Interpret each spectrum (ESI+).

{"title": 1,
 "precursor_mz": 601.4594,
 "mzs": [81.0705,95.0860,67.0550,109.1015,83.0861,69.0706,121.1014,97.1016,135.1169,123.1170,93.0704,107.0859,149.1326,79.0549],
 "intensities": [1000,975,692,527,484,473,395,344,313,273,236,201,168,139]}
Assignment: Candidate ion formulas, none certain: C36H61N2O5+ (score 0.27, explains 90%). By mass alone: 109.1015 C8H13+, 107.0859 C8H11+, 97.1016 C7H13+, 95.0860 C7H11+, 93.0704 C7H9+, 83.0861 C6H11+, 81.0705 C6H9+, 79.0549 C6H7+, 69.0706 C5H9+, 67.0550 C5H7+. The spectrum may be mixed. Observed at 19.6 min. CE 27.5.

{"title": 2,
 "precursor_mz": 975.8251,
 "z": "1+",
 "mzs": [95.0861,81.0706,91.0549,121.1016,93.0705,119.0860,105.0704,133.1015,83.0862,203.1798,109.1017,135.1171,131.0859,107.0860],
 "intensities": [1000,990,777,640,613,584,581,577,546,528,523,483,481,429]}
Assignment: Ion formula probably C63H108NO6+. Observed at 19.7 min. CE 27.5.

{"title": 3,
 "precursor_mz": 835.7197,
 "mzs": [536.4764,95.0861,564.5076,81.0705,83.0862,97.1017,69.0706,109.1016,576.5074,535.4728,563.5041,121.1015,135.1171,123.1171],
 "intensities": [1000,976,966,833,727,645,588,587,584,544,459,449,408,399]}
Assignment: By mass alone: 109.1016 C8H13+, 97.1017 C7H13+, 95.0861 C7H11+, 83.0862 C6H11+, 81.0705 C6H9+, 69.0706 C5H9+. The spectrum may be mixed. Observed at 19.7 min. CE 27.5.

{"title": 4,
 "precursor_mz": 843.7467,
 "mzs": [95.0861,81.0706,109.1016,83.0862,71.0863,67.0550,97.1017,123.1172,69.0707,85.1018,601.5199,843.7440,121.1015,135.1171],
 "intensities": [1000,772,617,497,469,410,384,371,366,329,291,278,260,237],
 "annotation": ["C7H11+","C6H9+","C8H13+","C6H11+","C5H11+","C5H7+","C7H13+","","C5H9+","C6H13+","C39H69O4+","C54H99O6+ precursor","",""]}
Assignment: Likely formula C54H98O6 ([M+H]+, ion C54H99O6+). Class: Glycerolipids. Observed at 20.2 min. CE 27.5.

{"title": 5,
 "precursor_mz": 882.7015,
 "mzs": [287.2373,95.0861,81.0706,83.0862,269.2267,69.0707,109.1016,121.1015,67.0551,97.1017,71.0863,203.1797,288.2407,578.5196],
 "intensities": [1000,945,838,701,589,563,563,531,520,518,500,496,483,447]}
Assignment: By mass alone: 109.1016 C8H13+, 97.1017 C7H13+, 95.0861 C7H11+, 83.0862 C6H11+, 81.0706 C6H9+, 71.0863 C5H11+, 69.0707 C5H9+, 67.0551 C5H7+. The spectrum may be mixed. Observed at 20.3 min. CE 27.5.

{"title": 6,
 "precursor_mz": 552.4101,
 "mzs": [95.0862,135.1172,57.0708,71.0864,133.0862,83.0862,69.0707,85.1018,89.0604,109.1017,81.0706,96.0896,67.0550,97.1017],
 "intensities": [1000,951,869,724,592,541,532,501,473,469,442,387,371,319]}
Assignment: By mass alone: 133.0862 C6H13O3+, 109.1017 C8H13+, 97.1017 C7H13+, 95.0862 C7H11+, 89.0604 C4H9O2+, 85.1018 C6H13+, 83.0862 C6H11+, 81.0706 C6H9+, 71.0864 C5H11+, 69.0707 C5H9+, 67.0550 C5H7+. Observed at 20.4 min. CE 27.5.

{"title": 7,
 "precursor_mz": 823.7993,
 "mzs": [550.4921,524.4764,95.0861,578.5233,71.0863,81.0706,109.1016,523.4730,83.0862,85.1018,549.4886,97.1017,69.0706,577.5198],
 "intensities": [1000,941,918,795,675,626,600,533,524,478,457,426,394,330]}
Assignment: By mass alone: 109.1016 C8H13+, 97.1017 C7H13+, 95.0861 C7H11+, 85.1018 C6H13+, 83.0862 C6H11+, 81.0706 C6H9+, 71.0863 C5H11+, 69.0706 C5H9+. The spectrum may be mixed. Observed at 20.5 min. CE 27.5.

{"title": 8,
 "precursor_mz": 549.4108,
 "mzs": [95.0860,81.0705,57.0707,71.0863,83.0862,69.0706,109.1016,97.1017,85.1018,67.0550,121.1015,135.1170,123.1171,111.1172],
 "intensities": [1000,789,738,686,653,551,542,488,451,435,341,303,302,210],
 "annotation": ["C7H11+","C6H9+","C4H9+","C5H11+","C6H11+","C5H9+","C8H13+","C7H13+","C6H13+","C5H7+","","","","C8H15+"]}
Assignment: Ion formula probably C28H57N2O8+. Another ion of the same compound would help confirm this. The spectrum may be mixed. Observed at 20.6 min. CE 27.5.

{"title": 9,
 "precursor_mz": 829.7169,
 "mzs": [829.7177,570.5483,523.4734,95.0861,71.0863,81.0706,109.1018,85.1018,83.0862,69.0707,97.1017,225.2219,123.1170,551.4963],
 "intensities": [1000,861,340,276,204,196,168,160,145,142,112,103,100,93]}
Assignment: Ion formula probably C51H96NaO6+. The selected precursor is its M+2 isotope peak. Observed at 20.6 min. CE 27.5.

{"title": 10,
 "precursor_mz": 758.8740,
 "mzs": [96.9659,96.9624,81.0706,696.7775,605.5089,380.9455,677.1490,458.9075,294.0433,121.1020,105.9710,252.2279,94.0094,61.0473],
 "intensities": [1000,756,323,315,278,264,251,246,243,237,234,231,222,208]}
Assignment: By mass alone: 81.0706 C6H9+. Observed at 20.7 min. CE 27.5.

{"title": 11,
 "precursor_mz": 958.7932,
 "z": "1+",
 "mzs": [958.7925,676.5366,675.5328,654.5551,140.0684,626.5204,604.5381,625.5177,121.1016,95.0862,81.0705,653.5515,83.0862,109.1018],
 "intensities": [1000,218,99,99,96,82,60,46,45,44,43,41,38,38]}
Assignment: Ion formula probably C61H106NaO6+. The selected precursor is its M+1 isotope peak. Observed at 21.0 min. CE 27.5.

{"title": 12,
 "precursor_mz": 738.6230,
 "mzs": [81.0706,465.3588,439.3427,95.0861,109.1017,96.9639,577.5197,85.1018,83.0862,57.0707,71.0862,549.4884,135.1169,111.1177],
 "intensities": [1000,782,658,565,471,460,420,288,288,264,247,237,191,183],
 "annotation": ["C6H9+","C28H49O5+","C26H47O5+","C7H11+","C8H13+","","","C6H13+","C6H11+","C4H9+","C5H11+","C35H65O4+ (loss of C9H19NO3)","","C8H15+"]}
Assignment: Ion formula probably C44H84NO7+. Observed at 21.4 min. CE 27.5.

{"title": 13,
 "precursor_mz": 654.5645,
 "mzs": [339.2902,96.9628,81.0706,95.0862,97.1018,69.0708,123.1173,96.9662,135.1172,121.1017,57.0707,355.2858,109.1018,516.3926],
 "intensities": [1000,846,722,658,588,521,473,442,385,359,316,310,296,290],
 "annotation": ["C21H39O3+","","C6H9+","C7H11+","C7H13+","C5H9+","","","","","C4H9+","C21H39O4+","C8H13+",""]}
Assignment: Ion formula probably C39H76NO6+. Observed at 21.5 min. CE 27.5.

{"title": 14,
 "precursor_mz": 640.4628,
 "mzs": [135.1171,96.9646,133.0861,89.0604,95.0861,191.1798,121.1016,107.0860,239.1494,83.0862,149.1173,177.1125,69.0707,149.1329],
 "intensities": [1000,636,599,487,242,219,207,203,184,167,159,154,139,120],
 "annotation": ["","","C6H13O3+","C4H9O2+","C7H11+","C14H23+","","C8H11+","C10H23O6+","C6H11+","","C8H17O4+","C5H9+",""]}
Assignment: Ion formula probably C32H66NO11+. The call may need more than this one scan. Observed at 21.5 min. CE 27.5.

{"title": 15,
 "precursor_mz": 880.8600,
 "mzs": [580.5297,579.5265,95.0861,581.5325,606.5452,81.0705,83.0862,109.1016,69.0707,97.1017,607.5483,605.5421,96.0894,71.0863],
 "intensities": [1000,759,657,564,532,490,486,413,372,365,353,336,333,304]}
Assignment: By mass alone: 109.1016 C8H13+, 97.1017 C7H13+, 95.0861 C7H11+, 83.0862 C6H11+, 81.0705 C6H9+, 71.0863 C5H11+, 69.0707 C5H9+. The spectrum may be mixed. Observed at 21.6 min. CE 27.5.

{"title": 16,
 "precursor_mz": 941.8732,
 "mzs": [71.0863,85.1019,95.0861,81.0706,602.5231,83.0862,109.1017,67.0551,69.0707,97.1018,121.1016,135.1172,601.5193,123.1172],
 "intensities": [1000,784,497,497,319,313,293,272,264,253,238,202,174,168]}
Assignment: By mass alone: 109.1017 C8H13+, 97.1018 C7H13+, 95.0861 C7H11+, 85.1019 C6H13+, 83.0862 C6H11+, 81.0706 C6H9+, 71.0863 C5H11+, 69.0707 C5H9+, 67.0551 C5H7+. Observed at 23.5 min. CE 27.5.

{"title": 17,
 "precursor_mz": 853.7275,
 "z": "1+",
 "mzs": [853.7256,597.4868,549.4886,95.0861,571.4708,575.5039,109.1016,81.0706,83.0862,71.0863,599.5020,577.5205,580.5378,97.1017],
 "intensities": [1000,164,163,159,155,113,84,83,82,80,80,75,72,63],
 "annotation": ["C53H98NaO6+ precursor","C37H66NaO4+","","C7H11+","C35H64NaO4+","C35H68NaO4+","C8H13+","C6H9+","C6H11+","C5H11+","C37H68NaO4+","","","C7H13+"]}
Assignment: Ion formula probably C53H98NaO6+. Observed at 32.1 min. CE 27.5.

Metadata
Source: Homo sapiens
Instrument: Thermo Q Exactive Orbitrap
Material: adipose tissue
Clinical group: healthy
Extract: hexane phase (neutral lipids)
Run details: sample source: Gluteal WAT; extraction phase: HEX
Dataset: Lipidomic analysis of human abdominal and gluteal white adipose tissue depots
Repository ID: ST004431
